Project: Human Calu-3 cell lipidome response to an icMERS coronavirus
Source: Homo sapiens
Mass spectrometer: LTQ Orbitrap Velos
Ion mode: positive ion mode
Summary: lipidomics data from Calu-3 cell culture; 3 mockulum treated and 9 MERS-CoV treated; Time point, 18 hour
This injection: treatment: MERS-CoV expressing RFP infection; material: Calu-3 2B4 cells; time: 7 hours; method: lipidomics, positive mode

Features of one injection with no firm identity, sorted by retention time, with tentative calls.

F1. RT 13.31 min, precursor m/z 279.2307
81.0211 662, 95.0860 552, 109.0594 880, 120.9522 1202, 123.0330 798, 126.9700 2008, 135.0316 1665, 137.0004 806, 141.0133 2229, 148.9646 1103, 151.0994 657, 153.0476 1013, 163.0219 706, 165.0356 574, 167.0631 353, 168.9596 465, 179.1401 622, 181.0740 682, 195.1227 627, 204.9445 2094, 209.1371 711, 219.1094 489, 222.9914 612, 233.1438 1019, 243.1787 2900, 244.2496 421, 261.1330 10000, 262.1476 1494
The ion is C18H31O2+. This scan alone may not settle the call. Some main peaks are unassigned, so the spectrum may be mixed.

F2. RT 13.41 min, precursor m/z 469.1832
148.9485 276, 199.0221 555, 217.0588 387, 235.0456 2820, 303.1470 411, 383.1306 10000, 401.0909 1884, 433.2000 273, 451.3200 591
Best ion formula, uncertain: C26H29O8+. This scan alone may not settle the call.

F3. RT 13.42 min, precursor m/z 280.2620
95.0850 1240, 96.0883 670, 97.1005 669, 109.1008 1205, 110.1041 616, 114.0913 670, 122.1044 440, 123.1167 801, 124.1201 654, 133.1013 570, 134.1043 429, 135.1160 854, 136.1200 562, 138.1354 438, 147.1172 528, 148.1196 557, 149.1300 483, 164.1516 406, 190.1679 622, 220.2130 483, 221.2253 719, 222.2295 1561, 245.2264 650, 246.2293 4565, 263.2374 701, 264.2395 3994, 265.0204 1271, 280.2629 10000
The ion is C18H34NO+. This scan alone may not settle the call.

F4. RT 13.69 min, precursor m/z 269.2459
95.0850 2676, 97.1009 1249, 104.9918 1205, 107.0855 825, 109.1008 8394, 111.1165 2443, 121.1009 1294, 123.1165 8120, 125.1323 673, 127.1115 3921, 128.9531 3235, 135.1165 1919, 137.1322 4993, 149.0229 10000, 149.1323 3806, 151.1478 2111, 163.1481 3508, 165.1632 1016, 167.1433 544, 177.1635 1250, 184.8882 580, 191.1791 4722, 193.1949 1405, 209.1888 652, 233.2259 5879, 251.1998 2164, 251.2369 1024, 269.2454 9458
Likely formula C17H32O2 ([M+H]+, ion C17H33O2+).
Peaks: 95.0850 C7H11+; 97.1009 C7H13+; 107.0855 C8H11+; 109.1008 C8H13+; 111.1165 C8H15+; 121.1009 C9H13+; 123.1165 C9H15+; 125.1323 C9H17+; 127.1115 C8H15O+; 135.1165 C10H15+; 137.1322 C10H17+; 151.1478 C11H19+; 165.1632 C12H21+; 167.1433 C11H19O+; 191.1791 C14H23+; 193.1949 C14H25+; 209.1888 C14H25O+; 233.2259 C17H29+; 251.2369 C17H31O+; 269.2454 C17H33O2+ precursor

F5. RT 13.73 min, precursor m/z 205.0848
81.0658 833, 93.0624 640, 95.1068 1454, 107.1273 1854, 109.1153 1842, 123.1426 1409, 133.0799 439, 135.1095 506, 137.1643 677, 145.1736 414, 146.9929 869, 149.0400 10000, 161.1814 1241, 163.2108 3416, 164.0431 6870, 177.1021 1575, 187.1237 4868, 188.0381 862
The ion is C12H13O3+. This scan alone may not settle the call. Some main peaks are unassigned, so the spectrum may be mixed.

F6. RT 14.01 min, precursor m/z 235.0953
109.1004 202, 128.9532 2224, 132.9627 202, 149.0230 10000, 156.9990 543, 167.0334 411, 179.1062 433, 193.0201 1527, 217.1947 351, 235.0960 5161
Candidate ion formulas, none certain: C13H15O4+ (score 0.77, explains 55%). Top candidate: [M+H]+ of C13H14O4. Under C13H15O4+: fragment formulas: 179.1062 C11H15O2+, 167.0334 C8H7O4+, 149.0230 C8H5O3+.

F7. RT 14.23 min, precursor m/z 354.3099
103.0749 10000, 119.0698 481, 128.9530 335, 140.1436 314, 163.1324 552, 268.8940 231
Likely siloxane background ion. This scan alone may not settle the call.

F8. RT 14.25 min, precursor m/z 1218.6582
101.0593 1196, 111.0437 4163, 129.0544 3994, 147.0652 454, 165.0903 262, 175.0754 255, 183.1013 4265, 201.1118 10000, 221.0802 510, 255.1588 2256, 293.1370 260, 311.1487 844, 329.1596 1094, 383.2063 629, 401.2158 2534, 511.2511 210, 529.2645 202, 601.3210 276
By mass alone: 129.0544 C6H9O3+, 111.0437 C6H7O2+, 101.0593 C5H9O2+.

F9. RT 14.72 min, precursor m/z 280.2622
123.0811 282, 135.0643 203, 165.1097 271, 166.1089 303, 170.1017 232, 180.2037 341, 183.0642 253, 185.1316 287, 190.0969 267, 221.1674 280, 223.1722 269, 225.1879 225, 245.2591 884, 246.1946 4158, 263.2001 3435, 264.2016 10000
The ion is C18H34NO+. This scan alone may not settle the call. Some main peaks are unassigned, so the spectrum may be mixed.

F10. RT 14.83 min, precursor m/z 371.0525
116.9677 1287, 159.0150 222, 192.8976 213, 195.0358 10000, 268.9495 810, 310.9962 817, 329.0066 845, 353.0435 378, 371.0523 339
Likely metal adduct ion.

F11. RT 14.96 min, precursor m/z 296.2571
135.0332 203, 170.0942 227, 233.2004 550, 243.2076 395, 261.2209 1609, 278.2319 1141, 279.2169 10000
The ion is C18H34NO2+. This scan alone may not settle the call.

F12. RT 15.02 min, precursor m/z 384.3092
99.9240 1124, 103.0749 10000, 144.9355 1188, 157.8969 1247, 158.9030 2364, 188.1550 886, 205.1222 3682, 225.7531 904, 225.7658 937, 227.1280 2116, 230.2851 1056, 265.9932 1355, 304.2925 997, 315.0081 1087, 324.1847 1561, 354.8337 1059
Best ion formula, uncertain: C22H42NO4+.
Peaks: 103.0749 C5H11O2+; 205.1222 C13H17O2+; 227.1280 C12H19O4+

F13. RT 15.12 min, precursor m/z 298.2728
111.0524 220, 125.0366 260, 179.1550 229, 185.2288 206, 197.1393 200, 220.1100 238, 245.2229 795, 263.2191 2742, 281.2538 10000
Best ion formula, uncertain: C18H36NO2+. This scan alone may not settle the call. Some main peaks are unassigned, so the spectrum may be mixed.

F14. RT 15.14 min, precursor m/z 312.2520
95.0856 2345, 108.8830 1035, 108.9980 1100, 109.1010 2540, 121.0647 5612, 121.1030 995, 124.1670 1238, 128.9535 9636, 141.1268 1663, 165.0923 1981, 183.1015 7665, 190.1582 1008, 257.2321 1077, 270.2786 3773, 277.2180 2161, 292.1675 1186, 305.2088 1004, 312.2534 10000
The ion is C18H34NO3+. This scan alone may not settle the call.

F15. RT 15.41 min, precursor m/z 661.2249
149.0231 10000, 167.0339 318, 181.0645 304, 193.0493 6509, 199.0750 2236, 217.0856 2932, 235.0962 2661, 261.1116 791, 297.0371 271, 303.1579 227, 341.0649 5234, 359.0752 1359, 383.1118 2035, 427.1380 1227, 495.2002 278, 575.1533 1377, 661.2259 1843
Best ion formula, uncertain: C36H37O12+.
Peaks: 149.0231 C8H5O3+; 193.0493 C10H9O4+; 199.0750 C13H11O2+; 217.0856 C13H13O3+; 235.0962 C13H15O4+; 261.1116 C15H17O4+; 341.0649 C18H13O7+; 359.0752 C18H15O8+; 383.1118 C21H19O7+; 427.1380 C23H23O8+; 575.1533 C31H27O11+; 661.2259 C36H37O12+ precursor
Ranked candidates for C36H36O12 [M+H]+: CC1(C)COC(=O)c2ccccc2C(=O)OCCOC(=O)c2ccccc2C(=O)OCC(C)(C)COC(=O)c2ccccc2C(=O)OC1 (in silico) (0.15); none of these (0.85)

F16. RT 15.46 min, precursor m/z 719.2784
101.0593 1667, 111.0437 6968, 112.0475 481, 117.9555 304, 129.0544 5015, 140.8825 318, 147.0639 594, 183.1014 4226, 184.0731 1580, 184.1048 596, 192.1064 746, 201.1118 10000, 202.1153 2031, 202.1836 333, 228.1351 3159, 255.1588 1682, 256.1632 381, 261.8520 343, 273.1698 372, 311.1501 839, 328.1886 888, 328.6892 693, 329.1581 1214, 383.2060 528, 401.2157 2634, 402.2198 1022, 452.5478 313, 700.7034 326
By mass alone: 129.0544 C6H9O3+, 111.0437 C6H7O2+, 101.0593 C5H9O2+.

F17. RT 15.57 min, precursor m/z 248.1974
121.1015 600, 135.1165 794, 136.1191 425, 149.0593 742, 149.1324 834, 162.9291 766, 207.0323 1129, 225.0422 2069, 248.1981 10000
Best ion formula, uncertain: C14H27NNaO+. Another ion of the same compound would help confirm this.

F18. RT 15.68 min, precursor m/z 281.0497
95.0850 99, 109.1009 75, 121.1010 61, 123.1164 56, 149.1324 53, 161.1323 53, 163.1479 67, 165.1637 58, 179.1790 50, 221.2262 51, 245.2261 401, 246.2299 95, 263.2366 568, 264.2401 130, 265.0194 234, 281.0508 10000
Unknown.

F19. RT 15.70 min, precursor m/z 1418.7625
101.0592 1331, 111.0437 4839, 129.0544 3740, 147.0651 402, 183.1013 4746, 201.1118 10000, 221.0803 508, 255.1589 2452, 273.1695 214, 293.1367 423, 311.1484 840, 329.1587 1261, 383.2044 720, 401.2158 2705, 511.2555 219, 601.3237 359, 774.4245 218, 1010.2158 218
By mass alone: 129.0544 C6H9O3+, 111.0437 C6H7O2+, 101.0592 C5H9O2+.
